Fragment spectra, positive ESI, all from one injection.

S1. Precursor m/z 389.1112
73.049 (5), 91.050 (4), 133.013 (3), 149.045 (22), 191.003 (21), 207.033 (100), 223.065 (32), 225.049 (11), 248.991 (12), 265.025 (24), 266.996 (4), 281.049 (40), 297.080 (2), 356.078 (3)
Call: Likely siloxane background ion. Estimated probability 0.95. tR 445 s.

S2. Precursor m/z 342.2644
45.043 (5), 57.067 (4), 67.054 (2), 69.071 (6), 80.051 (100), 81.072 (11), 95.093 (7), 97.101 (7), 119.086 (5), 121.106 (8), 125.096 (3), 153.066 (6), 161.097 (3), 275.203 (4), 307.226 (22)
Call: Precursor loses H2O + NH3 to 307.226. The ion is C19H36NO4+. A better scan would help confirm this. Some main peaks are unassigned, so the spectrum may be mixed. tR 446 s.

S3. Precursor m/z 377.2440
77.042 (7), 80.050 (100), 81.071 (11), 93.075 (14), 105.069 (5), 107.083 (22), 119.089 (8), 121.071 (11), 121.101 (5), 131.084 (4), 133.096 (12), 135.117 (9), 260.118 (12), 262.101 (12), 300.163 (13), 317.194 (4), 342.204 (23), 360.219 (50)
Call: Precursor loses NH3 to 360.219. Best ion formula, uncertain: C21H33N2O4+. Estimated probability 0.81. tR 447 s.

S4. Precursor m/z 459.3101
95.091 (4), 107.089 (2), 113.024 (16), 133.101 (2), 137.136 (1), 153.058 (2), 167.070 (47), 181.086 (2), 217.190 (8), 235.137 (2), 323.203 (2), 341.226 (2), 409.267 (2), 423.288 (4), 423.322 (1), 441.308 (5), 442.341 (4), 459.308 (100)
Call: Ion C28H43O5+, likely [M+H]+ of C28H42O5; structure open. A better scan would help confirm this. Estimated probability 0.84. tR 449 s.
Structure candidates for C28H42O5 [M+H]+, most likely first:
- C=C1CCC2C(C)(CC(O)C=C(C)C)C(O)CCC2(C)C1Cc1c(OC)oc(C)c(C)c1=O, p=7%
- candelalide C, C=C1CCC2C3(C)CCC(C(C)(C)O)OC3CCC2(C)C1Cc1c(OC)oc(C)c(C)c1=O, p=5%
- something else, p=88%

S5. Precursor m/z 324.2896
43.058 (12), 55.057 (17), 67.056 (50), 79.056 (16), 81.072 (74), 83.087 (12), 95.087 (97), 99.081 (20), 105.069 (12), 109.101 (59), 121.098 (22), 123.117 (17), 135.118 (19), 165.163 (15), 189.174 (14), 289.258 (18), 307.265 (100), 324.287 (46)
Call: Ion C20H38NO2+, likely [M+NH4]+ of C20H34O2; structure open. Estimated probability 0.82. tR 449 s.

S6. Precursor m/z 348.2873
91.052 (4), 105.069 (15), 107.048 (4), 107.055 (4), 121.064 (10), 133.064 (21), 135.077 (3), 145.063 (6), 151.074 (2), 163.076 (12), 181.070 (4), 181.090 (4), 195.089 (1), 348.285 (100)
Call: Best ion formula, uncertain: C20H39NNaO2+. Another ion of the same compound would help confirm this. tR 450 s.

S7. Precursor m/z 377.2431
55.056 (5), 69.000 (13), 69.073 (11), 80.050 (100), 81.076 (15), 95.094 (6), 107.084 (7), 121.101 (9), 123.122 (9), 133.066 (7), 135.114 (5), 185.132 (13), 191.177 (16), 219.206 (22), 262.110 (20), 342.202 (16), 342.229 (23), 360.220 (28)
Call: Best ion formula, uncertain: C21H33N2O4+. A better scan would help confirm this. Estimated probability 0.79. tR 450 s.

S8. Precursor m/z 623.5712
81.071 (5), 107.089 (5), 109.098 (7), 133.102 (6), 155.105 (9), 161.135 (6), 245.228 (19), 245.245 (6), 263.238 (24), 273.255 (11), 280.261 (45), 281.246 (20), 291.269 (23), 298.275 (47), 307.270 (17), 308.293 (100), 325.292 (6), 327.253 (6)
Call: By mass alone: 133.102 C10H13+, 81.071 C6H9+. Formula: undetermined. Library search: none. tR 453 s.

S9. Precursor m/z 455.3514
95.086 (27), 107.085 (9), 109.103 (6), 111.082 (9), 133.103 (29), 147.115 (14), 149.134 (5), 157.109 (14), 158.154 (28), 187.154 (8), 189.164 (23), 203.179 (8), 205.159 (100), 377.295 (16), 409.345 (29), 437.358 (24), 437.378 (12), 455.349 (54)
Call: Precursor loses CH2O2 to 409.345. The ion is C30H47O3+. Estimated probability 0.99. tR 455 s.
Structure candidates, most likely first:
- Hederagenin, CC1(C)CCC2(C(=O)O)CCC3(C)C(=CCC4C5(C)CCC(O)C(C)(CO)C5CCC43C)C2C1 as [M+H-H2O]+, p=22%
- Corosolic acid, CC1CCC2(C(=O)O)CCC3(C)C(=CCC4C5(C)CC(O)C(O)C(C)(C)C5CCC43C)C2C1C as [M+H-H2O]+, p=5%
- Maslinic acid, CC1(C)CCC2(C(=O)O)CCC3(C)C(=CCC4C5(C)CC(O)C(O)C(C)(C)C5CCC43C)C2C1 as [M+H-H2O]+, p=4%
- oleanonic acid, CC1(C)CCC2(C(=O)O)CCC3(C)C(=CCC4C5(C)CCC(=O)C(C)(C)C5CCC43C)C2C1 as [M+H]+, p=4%
- something else, p=65%

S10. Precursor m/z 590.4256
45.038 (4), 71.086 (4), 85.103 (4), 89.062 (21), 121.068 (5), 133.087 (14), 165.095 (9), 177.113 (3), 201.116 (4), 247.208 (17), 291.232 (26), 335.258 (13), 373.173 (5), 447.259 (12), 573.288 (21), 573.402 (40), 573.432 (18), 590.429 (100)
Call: Precursor loses NH3 to 573.402. Best ion formula, uncertain: C31H60NO9+. A better scan would help confirm this. tR 456 s.

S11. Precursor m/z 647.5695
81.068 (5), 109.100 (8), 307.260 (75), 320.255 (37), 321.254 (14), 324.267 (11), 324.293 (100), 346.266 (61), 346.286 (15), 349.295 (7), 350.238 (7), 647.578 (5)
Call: Best ion formula, uncertain: C40H75N2O4+. A better scan would help confirm this. Estimated probability 0.78. tR 456 s.

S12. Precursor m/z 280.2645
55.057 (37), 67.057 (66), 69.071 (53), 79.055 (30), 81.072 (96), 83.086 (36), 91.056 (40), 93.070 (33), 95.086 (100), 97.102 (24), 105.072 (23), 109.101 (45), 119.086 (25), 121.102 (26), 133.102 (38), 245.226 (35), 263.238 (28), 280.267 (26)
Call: Precursor loses NH3 to 263.238, H2O + NH3 to 245.226. Tentatively the lipid FA 18:2 amide (C18H33NO, [M+H]+). Estimated probability 0.65. tR 456 s.

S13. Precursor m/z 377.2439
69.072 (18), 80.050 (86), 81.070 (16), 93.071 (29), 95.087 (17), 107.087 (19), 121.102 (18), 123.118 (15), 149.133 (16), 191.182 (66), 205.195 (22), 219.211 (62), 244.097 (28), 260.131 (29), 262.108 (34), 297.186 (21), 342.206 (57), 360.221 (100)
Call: Precursor loses H2O + NH3 to 342.206. Best ion formula, uncertain: C21H33N2O4+. A better scan would help confirm this. Estimated probability 0.78. tR 457 s.

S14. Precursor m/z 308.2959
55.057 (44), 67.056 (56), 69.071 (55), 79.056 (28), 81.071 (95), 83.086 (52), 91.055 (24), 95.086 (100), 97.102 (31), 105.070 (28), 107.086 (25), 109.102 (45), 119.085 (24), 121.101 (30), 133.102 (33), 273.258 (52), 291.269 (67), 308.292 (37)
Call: Precursor loses NH3 to 291.269, H2O + NH3 to 273.258. Ion C20H38NO+, likely [M+H]+ of C20H37NO; structure open. Estimated probability 0.75. tR 458 s.

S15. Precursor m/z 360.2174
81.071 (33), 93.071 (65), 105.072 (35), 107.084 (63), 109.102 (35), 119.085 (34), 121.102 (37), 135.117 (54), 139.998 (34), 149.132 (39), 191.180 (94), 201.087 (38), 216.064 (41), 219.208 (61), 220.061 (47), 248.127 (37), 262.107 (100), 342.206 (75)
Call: Precursor loses H2O to 342.206. By mass alone: 135.117 C10H15+, 121.102 C9H13+, 109.102 C8H13+, 81.071 C6H9+. Formula: undetermined. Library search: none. tR 460 s.

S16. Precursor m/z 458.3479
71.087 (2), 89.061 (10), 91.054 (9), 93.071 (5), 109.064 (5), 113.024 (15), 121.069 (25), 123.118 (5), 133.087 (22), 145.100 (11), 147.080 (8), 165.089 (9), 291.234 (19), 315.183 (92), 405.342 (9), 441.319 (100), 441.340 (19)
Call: Precursor loses NH3 to 441.319. Tentatively CCCCCCC(C)(C)c1ccc(OCCOCCOCCOCCOCCO)cc1 or a related isomer (C25H44O6, [M+NH4]+). Class: Benzene and substituted derivatives. Estimated probability 0.52. tR 461 s.
Structure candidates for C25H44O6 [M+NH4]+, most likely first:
- CCCCCCC(C)(C)c1ccc(OCCOCCOCCOCCOCCO)cc1, p=39%
- CCCCCCCCCc1ccc(OCCOCCOCCOCCOCCO)cc1, p=6%
- CCC(C)CCC(CC)c1ccc(OCCOCCOCCOCCOCCO)cc1, p=4%
- CCCCCC(C)(CC)c1ccc(OCCOCCOCCOCCOCCO)cc1, p=4%
- something else, p=47%

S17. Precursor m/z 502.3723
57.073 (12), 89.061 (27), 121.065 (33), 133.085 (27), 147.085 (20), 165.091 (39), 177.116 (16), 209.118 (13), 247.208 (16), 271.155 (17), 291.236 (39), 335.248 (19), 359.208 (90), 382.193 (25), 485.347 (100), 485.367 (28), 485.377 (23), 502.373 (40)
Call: Precursor loses NH3 to 485.347. Best ion formula, uncertain: C27H52NO7+. A better scan would help confirm this. Estimated probability 0.83. tR 462 s.

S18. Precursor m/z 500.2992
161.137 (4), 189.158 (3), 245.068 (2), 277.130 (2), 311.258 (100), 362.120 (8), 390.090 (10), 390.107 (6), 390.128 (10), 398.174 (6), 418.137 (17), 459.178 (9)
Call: Best ion formula, uncertain: C22H47NO9P+. Another ion of the same compound would help confirm this. Estimated probability 0.79. tR 463 s.

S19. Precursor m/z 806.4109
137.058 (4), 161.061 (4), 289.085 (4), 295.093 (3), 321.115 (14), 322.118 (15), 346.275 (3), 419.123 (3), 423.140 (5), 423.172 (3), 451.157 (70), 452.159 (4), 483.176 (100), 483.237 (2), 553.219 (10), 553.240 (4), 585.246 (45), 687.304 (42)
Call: Best ion formula, uncertain: C45H60NO12+. Estimated probability 0.53. tR 463 s.

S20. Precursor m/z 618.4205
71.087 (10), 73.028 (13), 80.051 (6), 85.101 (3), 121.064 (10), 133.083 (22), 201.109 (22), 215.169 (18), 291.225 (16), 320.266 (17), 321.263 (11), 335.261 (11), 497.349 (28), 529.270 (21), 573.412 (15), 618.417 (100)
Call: By mass alone: 85.101 C6H13+, 73.028 C3H5O2+, 71.087 C5H11+. Formula: undetermined. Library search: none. tR 464 s.

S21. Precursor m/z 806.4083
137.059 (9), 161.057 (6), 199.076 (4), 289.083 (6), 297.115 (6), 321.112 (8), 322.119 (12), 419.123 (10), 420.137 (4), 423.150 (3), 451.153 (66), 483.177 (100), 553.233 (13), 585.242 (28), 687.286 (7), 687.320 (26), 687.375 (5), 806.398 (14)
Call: Best ion formula, uncertain: C45H60NO12+. Estimated probability 0.53. tR 464 s.

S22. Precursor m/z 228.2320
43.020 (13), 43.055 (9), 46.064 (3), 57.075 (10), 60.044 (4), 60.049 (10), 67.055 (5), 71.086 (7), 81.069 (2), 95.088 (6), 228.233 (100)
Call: Ion C14H30NO+, likely [M+H]+ of C14H29NO; structure open. tR 465 s.

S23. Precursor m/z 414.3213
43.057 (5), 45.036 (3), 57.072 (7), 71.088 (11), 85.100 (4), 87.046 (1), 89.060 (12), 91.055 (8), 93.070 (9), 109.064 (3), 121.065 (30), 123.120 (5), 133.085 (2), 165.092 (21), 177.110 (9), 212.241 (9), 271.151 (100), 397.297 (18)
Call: The ion is C23H44NO5+. A better scan would help confirm this. tR 466 s.

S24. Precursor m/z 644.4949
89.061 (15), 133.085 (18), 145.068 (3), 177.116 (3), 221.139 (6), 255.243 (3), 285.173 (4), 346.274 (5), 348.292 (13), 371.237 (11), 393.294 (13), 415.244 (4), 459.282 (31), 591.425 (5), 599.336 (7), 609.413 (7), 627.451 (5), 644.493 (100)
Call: Best ion formula, uncertain: C32H70NO11+. Estimated probability 0.79. tR 466 s.

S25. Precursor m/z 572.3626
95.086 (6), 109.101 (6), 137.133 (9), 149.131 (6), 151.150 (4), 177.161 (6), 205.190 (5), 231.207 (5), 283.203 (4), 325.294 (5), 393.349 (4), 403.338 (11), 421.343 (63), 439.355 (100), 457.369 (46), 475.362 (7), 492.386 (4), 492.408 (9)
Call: By mass alone: 137.133 C10H17+, 109.101 C8H13+, 95.086 C7H11+. Formula: undetermined. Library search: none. tR 469 s.

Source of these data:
Source given for the study: unidentified soil organisms
Acquired on: TripleTOF 5600
Material: soil
Method: positive mode, TripleTOF 5600
Data set: Nitrogen deposition soil samples
